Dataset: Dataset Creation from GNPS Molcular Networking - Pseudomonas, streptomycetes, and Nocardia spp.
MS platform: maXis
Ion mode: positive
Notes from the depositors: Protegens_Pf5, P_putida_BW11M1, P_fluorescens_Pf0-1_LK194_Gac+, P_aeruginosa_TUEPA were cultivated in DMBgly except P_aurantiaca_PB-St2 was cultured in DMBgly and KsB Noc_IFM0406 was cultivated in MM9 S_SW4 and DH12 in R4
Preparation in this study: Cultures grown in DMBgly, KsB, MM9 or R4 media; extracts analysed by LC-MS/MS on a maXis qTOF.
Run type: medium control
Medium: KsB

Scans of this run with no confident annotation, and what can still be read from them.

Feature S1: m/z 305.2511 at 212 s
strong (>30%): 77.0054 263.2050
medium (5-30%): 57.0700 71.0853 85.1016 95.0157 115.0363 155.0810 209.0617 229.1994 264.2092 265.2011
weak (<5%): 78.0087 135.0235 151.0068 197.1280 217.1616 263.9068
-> Tentative composition C17H37O2S+.
Chance of each structure for C17H36O2S [M+H]+: 16% CCCCCCCCCCCCS(=O)CCOC(C)C (in silico); 84% other
Fragment ions: 57.0700 = C4H9+; 71.0853 = C5H11+; 77.0054 = C2H5OS+; 85.1016 = C6H13+; 95.0157 = C2H7O2S+; 229.1994 = C14H29S+ loss of C3H8O2; 263.2050 = C14H31O2S+ loss of C3H6

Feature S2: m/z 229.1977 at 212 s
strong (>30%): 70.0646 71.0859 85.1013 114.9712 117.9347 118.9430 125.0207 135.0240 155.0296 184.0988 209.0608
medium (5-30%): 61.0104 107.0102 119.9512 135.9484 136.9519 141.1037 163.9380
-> By mass alone: 85.1013 C6H13+, 71.0859 C5H11+.

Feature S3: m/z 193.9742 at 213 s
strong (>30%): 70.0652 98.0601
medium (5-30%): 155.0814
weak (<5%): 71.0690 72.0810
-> No annotation.

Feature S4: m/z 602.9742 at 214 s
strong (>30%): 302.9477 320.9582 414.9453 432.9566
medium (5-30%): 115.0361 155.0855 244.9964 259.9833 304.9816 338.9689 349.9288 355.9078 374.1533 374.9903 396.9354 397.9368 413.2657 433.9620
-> Reads as inorganic or metal-containing ion.

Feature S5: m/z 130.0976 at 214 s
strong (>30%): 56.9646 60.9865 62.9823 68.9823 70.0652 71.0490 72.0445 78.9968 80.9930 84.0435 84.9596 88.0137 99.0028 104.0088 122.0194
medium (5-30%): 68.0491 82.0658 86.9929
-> Tentative composition C5H12N3O+. Some main peaks are unassigned, so the spectrum may be mixed.

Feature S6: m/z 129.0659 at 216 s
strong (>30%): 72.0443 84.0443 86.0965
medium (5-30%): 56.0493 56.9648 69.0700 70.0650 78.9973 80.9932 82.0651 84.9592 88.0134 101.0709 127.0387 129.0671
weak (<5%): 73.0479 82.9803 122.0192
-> C5H9N2O2+; most likely C5H8N2O2 as [M+H]+. No structure assigned.
Fragment ions: 56.0493 = C3H6N+ loss of C2H3NO2; 70.0650 = C4H8N+ loss of CHNO2; 72.0443 = C3H6NO+ loss of C2H3NO; 84.0443 = C4H6NO+ loss of CH3NO; 101.0709 = C4H9N2O+ loss of CO; 129.0671 = C5H9N2O2+ precursor

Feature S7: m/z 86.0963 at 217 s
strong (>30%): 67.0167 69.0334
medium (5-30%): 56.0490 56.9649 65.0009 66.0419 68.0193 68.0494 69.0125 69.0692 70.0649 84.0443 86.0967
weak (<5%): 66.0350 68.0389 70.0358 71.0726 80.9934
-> C5H12N+; most likely C5H11N as [M+H]+. No structure assigned.

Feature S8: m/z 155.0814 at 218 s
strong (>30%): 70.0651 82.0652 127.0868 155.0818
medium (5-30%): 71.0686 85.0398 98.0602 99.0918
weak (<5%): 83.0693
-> [M+H]+ of C7H10N2O2; probably Cyclo-prolylglycine, O=C1NCC(=O)N2CCCC12 or a near isomer. Likely class: Carboxylic acids and derivatives.
Chance of each structure for C7H10N2O2 [M+H]+: 45% Cyclo-prolylglycine, O=C1NCC(=O)N2CCCC12; 55% other
Fragment ions: 70.0651 = C4H8N+ loss of C3H3NO2; 82.0652 = C5H8N+ loss of C2H3NO2; 85.0398 = C3H5N2O+ loss of C4H6O; 98.0602 = C5H8NO+ loss of C2H3NO; 99.0918 = C5H11N2+ loss of C2O2; 127.0868 = C6H11N2O+ loss of CO; 155.0818 = C7H11N2O2+ precursor
